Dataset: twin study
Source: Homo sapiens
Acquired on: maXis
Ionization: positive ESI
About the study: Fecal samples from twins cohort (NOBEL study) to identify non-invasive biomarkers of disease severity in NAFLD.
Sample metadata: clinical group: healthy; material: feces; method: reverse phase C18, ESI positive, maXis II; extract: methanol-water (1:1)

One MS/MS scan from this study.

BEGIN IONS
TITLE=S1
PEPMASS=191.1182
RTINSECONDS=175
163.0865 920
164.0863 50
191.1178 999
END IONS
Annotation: Ion C11H15N2O+, likely [M+H]+ of C11H14N2O; structure open. Estimated probability 0.79.
Annotated peaks: 163.0865 C9H11N2O+ (loss of C2H4); 191.1178 C11H15N2O+ precursor
